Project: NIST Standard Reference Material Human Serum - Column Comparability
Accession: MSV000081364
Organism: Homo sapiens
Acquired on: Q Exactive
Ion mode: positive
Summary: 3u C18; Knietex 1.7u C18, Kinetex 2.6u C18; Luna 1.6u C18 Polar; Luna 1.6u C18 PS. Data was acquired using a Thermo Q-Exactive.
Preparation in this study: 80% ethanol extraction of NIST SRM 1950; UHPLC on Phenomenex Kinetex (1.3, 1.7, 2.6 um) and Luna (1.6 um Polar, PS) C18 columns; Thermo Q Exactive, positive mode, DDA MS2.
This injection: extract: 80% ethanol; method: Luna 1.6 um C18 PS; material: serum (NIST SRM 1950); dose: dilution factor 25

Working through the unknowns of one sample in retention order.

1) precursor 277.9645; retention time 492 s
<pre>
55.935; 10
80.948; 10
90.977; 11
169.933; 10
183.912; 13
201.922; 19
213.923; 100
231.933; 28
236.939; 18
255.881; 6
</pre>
Reads as inorganic or metal-containing ion.

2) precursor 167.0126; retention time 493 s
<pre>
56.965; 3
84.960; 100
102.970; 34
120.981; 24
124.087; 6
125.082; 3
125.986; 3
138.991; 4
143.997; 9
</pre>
Reads as inorganic or metal-containing ion.

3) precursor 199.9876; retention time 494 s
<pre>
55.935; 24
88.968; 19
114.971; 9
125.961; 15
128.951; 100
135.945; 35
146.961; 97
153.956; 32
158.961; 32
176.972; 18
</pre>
Reads as inorganic or metal-containing ion.

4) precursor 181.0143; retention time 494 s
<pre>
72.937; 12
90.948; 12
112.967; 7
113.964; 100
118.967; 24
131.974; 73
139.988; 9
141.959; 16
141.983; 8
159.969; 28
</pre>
Reads as inorganic or metal-containing ion.

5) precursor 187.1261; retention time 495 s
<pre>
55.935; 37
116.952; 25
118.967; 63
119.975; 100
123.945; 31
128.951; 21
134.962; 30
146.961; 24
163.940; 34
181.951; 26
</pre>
Reads as inorganic or metal-containing ion.

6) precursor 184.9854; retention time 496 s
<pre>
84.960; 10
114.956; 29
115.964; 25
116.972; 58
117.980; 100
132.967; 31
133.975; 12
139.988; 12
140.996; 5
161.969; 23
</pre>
Reads as inorganic or metal-containing ion.

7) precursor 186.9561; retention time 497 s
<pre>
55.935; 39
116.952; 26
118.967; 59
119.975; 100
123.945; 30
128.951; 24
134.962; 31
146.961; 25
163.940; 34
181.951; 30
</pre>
Reads as inorganic or metal-containing ion.

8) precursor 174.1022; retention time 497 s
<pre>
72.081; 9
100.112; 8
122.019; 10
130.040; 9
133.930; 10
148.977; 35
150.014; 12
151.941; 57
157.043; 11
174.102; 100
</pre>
Tentative composition C10H12N3+. The call may need more than this one scan.

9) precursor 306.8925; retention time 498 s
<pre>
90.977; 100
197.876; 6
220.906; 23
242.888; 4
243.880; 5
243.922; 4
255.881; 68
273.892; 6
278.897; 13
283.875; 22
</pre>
Reads as inorganic or metal-containing ion.

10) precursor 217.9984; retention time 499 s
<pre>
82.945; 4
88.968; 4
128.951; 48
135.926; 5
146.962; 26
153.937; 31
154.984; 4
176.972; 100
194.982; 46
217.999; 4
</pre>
Reads as inorganic or metal-containing ion.

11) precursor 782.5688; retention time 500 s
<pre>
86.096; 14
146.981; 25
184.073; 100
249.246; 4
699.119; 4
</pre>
Tentative composition C42H82NNaO8P+. Likely class: Glycerophospholipids. This scan alone may not settle the call.
Fragment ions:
- m/z 146.981 C2H5NaO4P+
- m/z 86.096 C5H12N+

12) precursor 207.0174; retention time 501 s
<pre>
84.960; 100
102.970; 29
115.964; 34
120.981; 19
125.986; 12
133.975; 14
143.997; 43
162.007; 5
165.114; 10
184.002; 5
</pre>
Reads as inorganic or metal-containing ion.

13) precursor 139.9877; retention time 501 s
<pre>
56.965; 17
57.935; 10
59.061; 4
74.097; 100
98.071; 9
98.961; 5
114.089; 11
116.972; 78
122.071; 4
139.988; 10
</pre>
Reads as inorganic or metal-containing ion.

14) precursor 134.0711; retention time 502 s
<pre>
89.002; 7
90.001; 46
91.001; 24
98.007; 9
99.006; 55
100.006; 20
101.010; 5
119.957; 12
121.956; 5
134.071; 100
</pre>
The ion is C7H8N3+. This scan alone may not settle the call. Some main peaks are unassigned, so the spectrum may be mixed.

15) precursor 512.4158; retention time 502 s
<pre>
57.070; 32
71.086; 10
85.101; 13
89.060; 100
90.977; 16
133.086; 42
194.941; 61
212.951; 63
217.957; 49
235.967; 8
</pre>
Tentatively Dodecylheptaglycol, CCCCCCCCCCCCOCCOCCOCCOCCOCCOCCOCCO or a related isomer (C26H54O8, [M+NH4]+). Likely class: Organooxygen compounds.
Fragment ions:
- m/z 133.086 C6H13O3+
- m/z 89.060 C4H9O2+
- m/z 85.101 C6H13+
- m/z 71.086 C5H11+
- m/z 57.070 C4H9+
Structure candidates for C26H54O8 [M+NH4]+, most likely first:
- 60% Dodecylheptaglycol, CCCCCCCCCCCCOCCOCCOCCOCCOCCOCCOCCO
- 40% other
